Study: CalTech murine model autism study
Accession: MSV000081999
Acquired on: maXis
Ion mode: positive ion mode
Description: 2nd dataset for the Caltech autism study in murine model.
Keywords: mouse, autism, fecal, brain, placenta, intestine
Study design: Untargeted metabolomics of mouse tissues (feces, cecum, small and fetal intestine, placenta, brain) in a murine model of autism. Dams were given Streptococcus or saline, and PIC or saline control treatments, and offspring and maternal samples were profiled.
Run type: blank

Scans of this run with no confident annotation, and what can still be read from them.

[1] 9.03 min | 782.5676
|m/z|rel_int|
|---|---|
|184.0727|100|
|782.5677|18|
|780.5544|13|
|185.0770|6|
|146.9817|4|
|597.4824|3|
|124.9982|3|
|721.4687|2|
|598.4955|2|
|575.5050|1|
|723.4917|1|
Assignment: Tentative composition C44H81NO8P+.
Peaks:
184.0727: C5H15NO4P+
782.5677: C44H81NO8P+ (precursor)

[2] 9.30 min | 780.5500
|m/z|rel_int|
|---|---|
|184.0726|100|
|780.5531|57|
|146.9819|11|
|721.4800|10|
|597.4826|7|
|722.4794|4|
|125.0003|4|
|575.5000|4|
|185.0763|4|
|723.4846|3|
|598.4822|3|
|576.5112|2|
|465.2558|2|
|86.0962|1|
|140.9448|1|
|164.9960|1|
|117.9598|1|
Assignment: Tentative composition C42H80NNaO8P+. Likely class: Glycerophospholipids.
Peaks:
146.9819: C2H5NaO4P+
721.4800: C39H71NaO8P+ (C3H9N lost)
780.5531: C42H80NNaO8P+ (precursor)

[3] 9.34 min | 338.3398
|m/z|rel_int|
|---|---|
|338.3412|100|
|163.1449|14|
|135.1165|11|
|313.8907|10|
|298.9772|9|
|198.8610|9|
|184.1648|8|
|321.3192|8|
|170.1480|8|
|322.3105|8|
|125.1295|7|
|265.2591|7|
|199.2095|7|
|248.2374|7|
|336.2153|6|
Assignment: Ion formula C22H44NO+; adduct and structure open. A better scan would help confirm this.

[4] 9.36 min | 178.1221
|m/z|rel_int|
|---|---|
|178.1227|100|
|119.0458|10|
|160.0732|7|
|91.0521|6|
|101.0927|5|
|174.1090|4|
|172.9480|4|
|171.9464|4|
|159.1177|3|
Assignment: Tentative composition C11H16NO+.

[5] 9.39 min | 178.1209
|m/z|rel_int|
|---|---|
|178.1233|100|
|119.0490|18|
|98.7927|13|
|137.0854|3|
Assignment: Tentative composition C11H16NO+. A better scan would help confirm this.
Peaks:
119.0490: C8H7O+ (C3H9N lost)
178.1233: C11H16NO+ (precursor)

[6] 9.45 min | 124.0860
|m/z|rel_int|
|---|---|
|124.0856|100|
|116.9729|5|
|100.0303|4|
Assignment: Tentative composition C6H10N3+. A better scan would help confirm this.

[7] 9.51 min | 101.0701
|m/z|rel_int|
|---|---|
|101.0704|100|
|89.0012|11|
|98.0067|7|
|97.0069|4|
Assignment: Tentative composition C4H9N2O+. A better scan would help confirm this.

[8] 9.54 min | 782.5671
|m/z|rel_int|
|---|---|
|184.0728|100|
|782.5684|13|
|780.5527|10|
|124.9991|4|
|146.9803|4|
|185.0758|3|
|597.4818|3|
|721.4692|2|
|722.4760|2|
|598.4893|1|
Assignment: Tentative composition C44H81NO8P+. Likely class: Glycerophospholipids.
Peaks:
124.9991: C2H6O4P+
184.0728: C5H15NO4P+
782.5684: C44H81NO8P+ (precursor)

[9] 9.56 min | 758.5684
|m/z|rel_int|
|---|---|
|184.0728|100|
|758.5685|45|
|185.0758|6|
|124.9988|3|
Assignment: Tentatively the lipid PC 34:2 (C42H80NO8P, [M+H]+).
Peaks:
184.0728: C5H15NO4P+
758.5685: C42H81NO8P+ (precursor)

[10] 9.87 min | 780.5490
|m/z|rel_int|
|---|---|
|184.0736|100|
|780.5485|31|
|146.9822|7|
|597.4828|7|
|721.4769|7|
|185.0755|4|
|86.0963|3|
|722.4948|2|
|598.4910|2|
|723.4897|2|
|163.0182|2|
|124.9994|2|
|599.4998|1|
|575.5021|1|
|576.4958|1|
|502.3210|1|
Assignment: Tentatively the lipid PC 36:5 (C44H78NO8P, [M+H]+). A better scan would help confirm this.
Peaks:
184.0736: C5H15NO4P+
721.4769: C41H70O8P+ (C3H9N lost)
780.5485: C44H79NO8P+ (precursor)

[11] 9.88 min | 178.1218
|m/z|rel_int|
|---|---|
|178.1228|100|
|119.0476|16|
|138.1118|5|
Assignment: Ion formula C11H16NO+; adduct and structure open. A better scan would help confirm this.
Peaks:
119.0476: C8H7O+ (C3H9N lost)
178.1228: C11H16NO+ (precursor)

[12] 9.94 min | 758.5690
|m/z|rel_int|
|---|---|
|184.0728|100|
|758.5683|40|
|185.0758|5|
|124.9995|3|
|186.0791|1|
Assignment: Tentatively the lipid PC 34:2 (C42H80NO8P, [M+H]+).
Peaks:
184.0728: C5H15NO4P+
758.5683: C42H81NO8P+ (precursor)

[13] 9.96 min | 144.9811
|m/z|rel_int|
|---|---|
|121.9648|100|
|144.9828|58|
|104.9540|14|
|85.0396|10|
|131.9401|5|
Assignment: Tentative composition C2H7ClO3P+. A better scan would help confirm this. Much of the strong signal is not assigned to this ion.

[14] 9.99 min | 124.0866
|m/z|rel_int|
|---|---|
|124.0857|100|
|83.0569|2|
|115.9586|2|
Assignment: Tentative composition C6H10N3+. A better scan would help confirm this.

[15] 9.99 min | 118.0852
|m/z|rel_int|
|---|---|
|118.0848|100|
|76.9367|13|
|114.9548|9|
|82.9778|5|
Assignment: Tentative composition C5H12NO2+. A better scan would help confirm this.
